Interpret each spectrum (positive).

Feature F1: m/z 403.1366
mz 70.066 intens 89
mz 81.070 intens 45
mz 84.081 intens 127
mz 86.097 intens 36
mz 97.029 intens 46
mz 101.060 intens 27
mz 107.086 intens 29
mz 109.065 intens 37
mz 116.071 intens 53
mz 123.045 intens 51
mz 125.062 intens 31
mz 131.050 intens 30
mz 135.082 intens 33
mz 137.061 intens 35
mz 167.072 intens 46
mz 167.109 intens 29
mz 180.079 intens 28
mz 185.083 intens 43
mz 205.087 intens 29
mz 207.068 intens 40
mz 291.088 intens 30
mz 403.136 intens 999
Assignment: Low-mass fragments fit 123.045 C7H7O2+, 116.071 C5H10NO2+, 107.086 C8H11+, 86.097 C5H12N+, 84.081 C5H10N+, 81.070 C6H9+, 70.066 C4H8N+. Commonly read as 86.097 (leucine or isoleucine immonium), 84.081 (lysine or pipecolate immonium), 70.066 (proline immonium), though other structures fit. No confident formula. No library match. It comes off at 104 s.

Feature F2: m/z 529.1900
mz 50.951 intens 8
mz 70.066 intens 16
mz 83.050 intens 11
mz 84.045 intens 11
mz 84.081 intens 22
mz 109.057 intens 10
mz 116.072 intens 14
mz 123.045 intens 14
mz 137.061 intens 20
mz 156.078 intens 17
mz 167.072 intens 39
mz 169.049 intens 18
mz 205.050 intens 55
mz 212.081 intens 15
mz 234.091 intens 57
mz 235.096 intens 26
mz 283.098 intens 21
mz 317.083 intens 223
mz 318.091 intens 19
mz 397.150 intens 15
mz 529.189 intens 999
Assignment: C22H34NaO13+; most likely C22H34O13 as [M+Na]+. No structure assigned. It comes off at 106 s.
Assigned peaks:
- m/z 83.050 C5H7O+
- m/z 123.045 C7H7O2+
- m/z 137.061 C8H9O2+
- m/z 169.049 C8H9O4+
- m/z 205.050 C11H9O4+
- m/z 283.098 C17H15O4+
- m/z 317.083 C11H18NaO9+
- m/z 529.189 C22H34NaO13+ (precursor)

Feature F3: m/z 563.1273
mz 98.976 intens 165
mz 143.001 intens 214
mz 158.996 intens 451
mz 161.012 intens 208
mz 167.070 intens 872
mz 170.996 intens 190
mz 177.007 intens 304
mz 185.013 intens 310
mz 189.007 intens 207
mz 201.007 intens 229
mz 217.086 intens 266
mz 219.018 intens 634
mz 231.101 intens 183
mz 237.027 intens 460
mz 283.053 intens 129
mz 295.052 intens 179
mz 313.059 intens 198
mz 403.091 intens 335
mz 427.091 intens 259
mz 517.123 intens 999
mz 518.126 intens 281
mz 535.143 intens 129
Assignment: Precursor loses CH2O2 to 517.123. Ranked ion formulas (unconfirmed): C32H23N2O6S+, score 0.08. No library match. It comes off at 102 s.

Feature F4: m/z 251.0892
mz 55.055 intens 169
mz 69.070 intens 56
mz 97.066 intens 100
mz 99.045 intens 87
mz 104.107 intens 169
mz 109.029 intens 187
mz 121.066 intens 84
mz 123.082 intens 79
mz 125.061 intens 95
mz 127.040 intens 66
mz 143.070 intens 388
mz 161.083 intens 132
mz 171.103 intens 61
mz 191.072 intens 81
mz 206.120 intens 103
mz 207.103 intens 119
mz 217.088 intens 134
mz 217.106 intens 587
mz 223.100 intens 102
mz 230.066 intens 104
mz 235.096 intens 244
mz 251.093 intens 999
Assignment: Ion formula probably C11H16NaO5+. It comes off at 97 s.

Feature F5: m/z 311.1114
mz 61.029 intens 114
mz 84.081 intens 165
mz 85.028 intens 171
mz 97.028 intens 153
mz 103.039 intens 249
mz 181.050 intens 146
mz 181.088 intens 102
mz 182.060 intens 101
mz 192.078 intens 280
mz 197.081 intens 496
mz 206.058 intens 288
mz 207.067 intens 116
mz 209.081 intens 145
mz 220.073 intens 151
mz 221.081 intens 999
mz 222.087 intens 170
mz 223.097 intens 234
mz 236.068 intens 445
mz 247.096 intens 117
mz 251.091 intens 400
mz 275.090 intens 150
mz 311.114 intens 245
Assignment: Precursor loses 2 H2O to 275.090, C2H4O2 to 251.091, CH2O2 + H2O to 247.096. Low-mass fragments fit 103.039 C4H7O3+, 85.028 C4H5O2+, 84.081 C5H10N+, 61.029 C2H5O2+. Commonly read as 84.081 (lysine or pipecolate immonium), though other structures fit. No confident formula. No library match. It comes off at 101 s.

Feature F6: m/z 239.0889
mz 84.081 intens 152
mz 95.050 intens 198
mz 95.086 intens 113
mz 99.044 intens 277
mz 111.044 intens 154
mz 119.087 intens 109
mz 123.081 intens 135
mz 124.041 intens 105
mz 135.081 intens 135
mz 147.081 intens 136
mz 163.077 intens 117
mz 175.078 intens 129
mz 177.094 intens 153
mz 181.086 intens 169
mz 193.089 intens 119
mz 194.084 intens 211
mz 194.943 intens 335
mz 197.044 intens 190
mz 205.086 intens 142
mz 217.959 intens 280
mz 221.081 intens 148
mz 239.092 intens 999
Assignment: Low-mass fragments fit 95.086 C7H11+, 84.081 C5H10N+. Commonly read as 84.081 (lysine or pipecolate immonium), though other structures fit. No confident formula. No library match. It comes off at 107 s.

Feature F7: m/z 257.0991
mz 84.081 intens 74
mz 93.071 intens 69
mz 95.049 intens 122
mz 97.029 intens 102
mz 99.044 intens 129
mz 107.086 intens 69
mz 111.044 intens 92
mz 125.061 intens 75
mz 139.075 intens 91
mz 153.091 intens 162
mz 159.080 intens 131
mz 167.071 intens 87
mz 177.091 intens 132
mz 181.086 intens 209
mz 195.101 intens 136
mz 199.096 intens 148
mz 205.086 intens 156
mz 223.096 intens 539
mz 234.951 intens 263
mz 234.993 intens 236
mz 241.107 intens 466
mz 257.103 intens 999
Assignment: Low-mass fragments fit 107.086 C8H11+, 93.071 C7H9+. No confident formula. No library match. It comes off at 97 s.

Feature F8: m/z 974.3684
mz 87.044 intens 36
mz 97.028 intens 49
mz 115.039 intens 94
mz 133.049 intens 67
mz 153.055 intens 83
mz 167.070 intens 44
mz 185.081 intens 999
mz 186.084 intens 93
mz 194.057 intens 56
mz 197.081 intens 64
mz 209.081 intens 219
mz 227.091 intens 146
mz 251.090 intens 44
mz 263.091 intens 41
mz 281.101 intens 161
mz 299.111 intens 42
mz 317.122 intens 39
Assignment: Ion formula probably C40H64NO26+. It comes off at 103 s.
Assigned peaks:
- m/z 97.028 C5H5O2+
- m/z 115.039 C5H7O3+
- m/z 133.049 C5H9O4+
- m/z 153.055 C8H9O3+
- m/z 167.070 C9H11O3+
- m/z 185.081 C9H13O4+
- m/z 197.081 C10H13O4+
- m/z 209.081 C11H13O4+
- m/z 227.091 C11H15O5+
- m/z 251.090 C13H15O5+
- m/z 263.091 C14H15O5+
- m/z 281.101 C14H17O6+
- m/z 299.111 C14H19O7+

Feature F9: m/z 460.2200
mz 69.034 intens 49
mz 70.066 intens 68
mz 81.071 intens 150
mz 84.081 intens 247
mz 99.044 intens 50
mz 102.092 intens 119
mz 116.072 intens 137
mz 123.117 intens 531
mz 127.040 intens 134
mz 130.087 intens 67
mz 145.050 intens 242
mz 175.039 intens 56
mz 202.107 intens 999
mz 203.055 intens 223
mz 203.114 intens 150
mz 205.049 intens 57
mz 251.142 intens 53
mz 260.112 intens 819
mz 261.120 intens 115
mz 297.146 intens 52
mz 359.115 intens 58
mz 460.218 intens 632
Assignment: Ion formula probably C21H34NO10+. It comes off at 106 s.
Chance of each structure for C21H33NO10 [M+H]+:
- CC1(C)CC(OC(=O)CCC(=O)O)CC(C)(C)N1CCOC(=O)CCC(=O)OCC(=O)O (in silico), p=0.11
- other, p=0.89
Assigned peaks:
- m/z 69.034 C4H5O+
- m/z 70.066 C4H8N+
- m/z 81.071 C6H9+
- m/z 84.081 C5H10N+
- m/z 99.044 C5H7O2+
- m/z 102.092 C5H12NO+
- m/z 116.072 C5H10NO2+
- m/z 123.117 C9H15+
- m/z 127.040 C6H7O3+
- m/z 130.087 C6H12NO2+
- m/z 145.050 C6H9O4+
- m/z 175.039 C10H7O3+
- m/z 202.107 C9H16NO4+
- m/z 203.055 C8H11O6+
- m/z 205.049 C11H9O4+
- m/z 251.142 C18H19O+
- m/z 260.112 C11H18NO6+
- m/z 297.146 C19H21O3+
- m/z 460.218 C21H34NO10+ (precursor)

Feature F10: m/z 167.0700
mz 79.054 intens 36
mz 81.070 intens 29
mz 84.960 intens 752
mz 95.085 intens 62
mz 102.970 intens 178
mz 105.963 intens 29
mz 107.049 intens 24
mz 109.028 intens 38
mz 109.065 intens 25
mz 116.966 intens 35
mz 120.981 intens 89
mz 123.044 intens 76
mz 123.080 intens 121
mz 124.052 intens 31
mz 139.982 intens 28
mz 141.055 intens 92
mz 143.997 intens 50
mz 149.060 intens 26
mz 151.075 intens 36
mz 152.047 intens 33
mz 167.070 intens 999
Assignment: Ion formula C9H11O3+; adduct and structure open. This scan alone may not settle the call. It comes off at 99 s.

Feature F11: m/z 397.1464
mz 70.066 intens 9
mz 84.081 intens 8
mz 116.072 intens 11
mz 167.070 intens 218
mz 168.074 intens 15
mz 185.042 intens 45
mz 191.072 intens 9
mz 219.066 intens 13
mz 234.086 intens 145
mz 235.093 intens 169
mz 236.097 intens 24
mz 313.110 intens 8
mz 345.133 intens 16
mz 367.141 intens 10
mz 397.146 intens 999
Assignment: [M+Na]+ of C17H26O9; a weak lead is Dihydrosyringin, COc1cc(CCCO)cc(OC)c1OC1OC(CO)C(O)C(O)C1O or something close to it. It comes off at 98 s.
Chance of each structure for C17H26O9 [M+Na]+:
- Dihydrosyringin, COc1cc(CCCO)cc(OC)c1OC1OC(CO)C(O)C(O)C1O, p=0.41
- other, p=0.59
Assigned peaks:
- m/z 167.070 C9H11O3+
- m/z 185.042 C6H10NaO5+
- m/z 235.093 C11H16NaO4+
- m/z 397.146 C17H26NaO9+ (precursor)

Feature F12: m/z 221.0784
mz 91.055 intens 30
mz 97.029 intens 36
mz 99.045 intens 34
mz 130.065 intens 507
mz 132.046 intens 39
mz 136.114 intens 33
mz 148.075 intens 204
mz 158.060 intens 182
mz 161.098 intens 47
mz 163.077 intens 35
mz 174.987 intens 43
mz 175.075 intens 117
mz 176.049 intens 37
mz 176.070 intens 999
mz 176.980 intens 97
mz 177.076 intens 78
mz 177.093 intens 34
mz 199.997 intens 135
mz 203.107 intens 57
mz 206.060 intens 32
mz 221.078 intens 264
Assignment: Ion formula C10H14NaO4+; adduct and structure open. This scan alone may not settle the call. Some main peaks are unassigned, so the spectrum may be mixed. It comes off at 104 s.

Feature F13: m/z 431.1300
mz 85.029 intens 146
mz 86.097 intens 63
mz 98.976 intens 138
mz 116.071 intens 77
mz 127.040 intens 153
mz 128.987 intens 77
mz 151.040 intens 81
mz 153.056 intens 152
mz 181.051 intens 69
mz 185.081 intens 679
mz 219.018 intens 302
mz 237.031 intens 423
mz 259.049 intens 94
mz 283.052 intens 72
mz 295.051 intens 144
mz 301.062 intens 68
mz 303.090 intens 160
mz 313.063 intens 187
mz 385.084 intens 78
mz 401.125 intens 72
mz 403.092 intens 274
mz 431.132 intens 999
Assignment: Low-mass fragments fit 116.071 C5H10NO2+, 86.097 C5H12N+, 85.029 C4H5O2+. No confident formula. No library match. It comes off at 97 s.

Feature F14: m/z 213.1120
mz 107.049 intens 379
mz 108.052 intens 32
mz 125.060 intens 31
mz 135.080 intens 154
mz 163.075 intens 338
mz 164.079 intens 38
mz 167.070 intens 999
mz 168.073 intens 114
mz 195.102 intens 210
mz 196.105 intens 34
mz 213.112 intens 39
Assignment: [M+H]+ of C11H16O4; best candidate, uncertain: 4-(3-hydroxypropyl)-2,6-dimethoxyphenol, COc1cc(CCCO)cc(OC)c1O. Class: Phenols. It comes off at 99 s.
Chance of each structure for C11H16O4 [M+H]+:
- 4-(3-hydroxypropyl)-2,6-dimethoxyphenol, COc1cc(CCCO)cc(OC)c1O, p=0.69
- other, p=0.31
Assigned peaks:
- m/z 107.049 C7H7O+
- m/z 135.080 C9H11O+ loss of C2H6O3
- m/z 163.075 C10H11O2+ loss of CH6O2
- m/z 167.070 C9H11O3+ loss of C2H6O
- m/z 195.102 C11H15O3+ loss of H2O
- m/z 213.112 C11H17O4+ (precursor)

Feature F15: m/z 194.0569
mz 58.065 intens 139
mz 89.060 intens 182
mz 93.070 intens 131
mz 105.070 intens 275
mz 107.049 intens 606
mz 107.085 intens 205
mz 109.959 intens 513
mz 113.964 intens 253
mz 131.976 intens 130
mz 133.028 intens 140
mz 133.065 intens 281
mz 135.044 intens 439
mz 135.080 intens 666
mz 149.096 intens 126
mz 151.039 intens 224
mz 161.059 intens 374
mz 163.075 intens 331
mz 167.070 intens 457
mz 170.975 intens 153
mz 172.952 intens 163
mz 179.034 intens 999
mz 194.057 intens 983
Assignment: Probably not a sample metabolite as such: calcium adduct ion, CaC5H13N3ONa+. It comes off at 104 s.

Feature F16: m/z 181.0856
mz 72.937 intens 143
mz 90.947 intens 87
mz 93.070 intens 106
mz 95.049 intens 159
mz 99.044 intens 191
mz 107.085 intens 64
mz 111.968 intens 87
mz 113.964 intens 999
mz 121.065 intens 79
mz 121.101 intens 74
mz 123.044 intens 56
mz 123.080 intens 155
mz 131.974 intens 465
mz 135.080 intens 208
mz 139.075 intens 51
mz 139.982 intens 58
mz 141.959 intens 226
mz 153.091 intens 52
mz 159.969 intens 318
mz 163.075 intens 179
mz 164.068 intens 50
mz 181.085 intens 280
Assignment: Ion formula probably C10H13O3+. Some main peaks are unassigned, so the spectrum may be mixed. It comes off at 100 s.

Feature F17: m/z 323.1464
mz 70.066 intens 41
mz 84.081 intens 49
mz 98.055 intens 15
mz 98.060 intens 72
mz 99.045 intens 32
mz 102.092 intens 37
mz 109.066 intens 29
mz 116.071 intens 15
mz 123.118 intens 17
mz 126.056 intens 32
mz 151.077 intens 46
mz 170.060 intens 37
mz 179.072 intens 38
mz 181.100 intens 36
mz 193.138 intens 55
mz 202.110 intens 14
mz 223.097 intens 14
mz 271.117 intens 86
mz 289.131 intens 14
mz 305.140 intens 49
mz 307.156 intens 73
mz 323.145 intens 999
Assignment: Low-mass fragments fit 126.056 C6H8NO2+, 123.118 C9H15+, 116.071 C5H10NO2+, 109.066 C7H9O+, 102.092 C5H12NO+, 84.081 C5H10N+, 70.066 C4H8N+. Commonly read as 84.081 (lysine or pipecolate immonium), 70.066 (proline immonium), though other structures fit. No confident formula. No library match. It comes off at 107 s.

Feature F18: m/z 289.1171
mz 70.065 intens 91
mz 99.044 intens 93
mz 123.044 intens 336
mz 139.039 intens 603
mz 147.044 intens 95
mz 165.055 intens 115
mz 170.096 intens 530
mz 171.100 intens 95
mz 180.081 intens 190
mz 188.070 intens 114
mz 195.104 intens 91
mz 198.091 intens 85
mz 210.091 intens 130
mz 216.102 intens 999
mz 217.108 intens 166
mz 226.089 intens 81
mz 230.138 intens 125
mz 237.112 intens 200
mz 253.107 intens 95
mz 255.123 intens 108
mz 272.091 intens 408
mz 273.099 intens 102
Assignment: Precursor loses NH3 to 272.091. Ranked ion formulas (unconfirmed): C15H17N2O4+, score 0.84. Top candidate: [M+H]+ of C15H16N2O4. Assuming C15H17N2O4+: peaks explained: 272.091 C15H14NO4+, 216.102 C13H14NO2+, 210.091 C14H12NO+, 198.091 C13H12NO+, 188.070 C11H10NO2+, 180.081 C13H10N+, 170.096 C12H12N+, 165.055 C9H9O3+, 147.044 C9H7O2+, 139.039 C7H7O3+, 123.044 C7H7O2+, 99.044 C5H7O2+, 70.065 C4H8N+. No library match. It comes off at 106 s.

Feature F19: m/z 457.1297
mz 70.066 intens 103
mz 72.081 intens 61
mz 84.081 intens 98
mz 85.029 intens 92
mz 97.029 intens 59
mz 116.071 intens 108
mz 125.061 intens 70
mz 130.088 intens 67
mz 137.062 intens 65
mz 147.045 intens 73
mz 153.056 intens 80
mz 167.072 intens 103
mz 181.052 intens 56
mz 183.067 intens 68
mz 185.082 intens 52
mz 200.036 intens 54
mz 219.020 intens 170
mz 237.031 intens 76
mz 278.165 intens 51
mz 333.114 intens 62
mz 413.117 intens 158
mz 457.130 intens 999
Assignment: Low-mass fragments fit 125.061 C7H9O2+, 116.071 C5H10NO2+, 85.029 C4H5O2+, 84.081 C5H10N+, 72.081 C4H10N+, 70.066 C4H8N+. Commonly read as 84.081 (lysine or pipecolate immonium), 70.066 (proline immonium), though other structures fit. No confident formula. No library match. It comes off at 98 s.

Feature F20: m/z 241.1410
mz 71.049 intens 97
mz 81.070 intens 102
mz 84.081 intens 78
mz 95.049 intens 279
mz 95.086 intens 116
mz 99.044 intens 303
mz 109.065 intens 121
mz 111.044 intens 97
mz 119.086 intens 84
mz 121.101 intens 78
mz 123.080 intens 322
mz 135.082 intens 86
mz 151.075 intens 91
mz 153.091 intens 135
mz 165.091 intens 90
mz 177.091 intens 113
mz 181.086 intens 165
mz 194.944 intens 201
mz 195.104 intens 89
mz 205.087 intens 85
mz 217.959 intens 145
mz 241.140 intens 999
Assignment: Low-mass fragments fit 121.101 C9H13+, 84.081 C5H10N+. Commonly read as 84.081 (lysine or pipecolate immonium), though other structures fit. No confident formula. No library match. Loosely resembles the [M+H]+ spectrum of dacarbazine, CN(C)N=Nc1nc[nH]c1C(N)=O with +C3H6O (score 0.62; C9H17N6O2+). It comes off at 106 s.

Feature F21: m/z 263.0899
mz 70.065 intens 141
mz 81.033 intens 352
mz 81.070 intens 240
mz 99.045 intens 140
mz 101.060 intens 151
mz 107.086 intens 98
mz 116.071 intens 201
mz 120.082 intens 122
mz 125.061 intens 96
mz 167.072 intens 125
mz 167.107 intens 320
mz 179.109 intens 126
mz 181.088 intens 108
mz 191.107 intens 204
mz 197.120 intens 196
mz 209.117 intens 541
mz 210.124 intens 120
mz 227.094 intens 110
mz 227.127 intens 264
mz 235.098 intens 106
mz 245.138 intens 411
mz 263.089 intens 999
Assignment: Low-mass fragments fit 125.061 C7H9O2+, 120.082 C8H10N+, 116.071 C5H10NO2+, 107.086 C8H11+, 99.045 C5H7O2+, 81.070 C6H9+, 70.065 C4H8N+. Commonly read as 120.082 (phenylalanine immonium), 70.065 (proline immonium), though other structures fit. No confident formula. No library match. It comes off at 101 s.

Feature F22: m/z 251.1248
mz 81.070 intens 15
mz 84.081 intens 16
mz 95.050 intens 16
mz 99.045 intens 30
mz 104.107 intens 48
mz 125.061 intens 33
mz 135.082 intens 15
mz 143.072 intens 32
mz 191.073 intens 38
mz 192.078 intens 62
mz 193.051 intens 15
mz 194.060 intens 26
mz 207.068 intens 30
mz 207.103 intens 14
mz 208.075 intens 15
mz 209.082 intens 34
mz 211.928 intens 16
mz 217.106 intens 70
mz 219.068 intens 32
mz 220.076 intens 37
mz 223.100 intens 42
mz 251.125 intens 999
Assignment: Low-mass fragments fit 125.061 C7H9O2+, 104.107 C5H14NO+, 99.045 C5H7O2+, 84.081 C5H10N+, 81.070 C6H9+. Commonly read as 104.107 (choline), 84.081 (lysine or pipecolate immonium), though other structures fit. No confident formula. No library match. It comes off at 99 s.

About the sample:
Sample origin: Homo sapiens
Instrument: Q Exactive
Preparation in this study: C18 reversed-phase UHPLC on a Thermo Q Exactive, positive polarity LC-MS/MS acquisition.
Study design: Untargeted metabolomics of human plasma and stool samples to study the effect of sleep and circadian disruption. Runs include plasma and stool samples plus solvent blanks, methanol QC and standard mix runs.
Method: C18 RP-UHPLC, positive mode, Q Exactive
Material: feces
Title: ONR HumanStudy
Keywords: Sleep
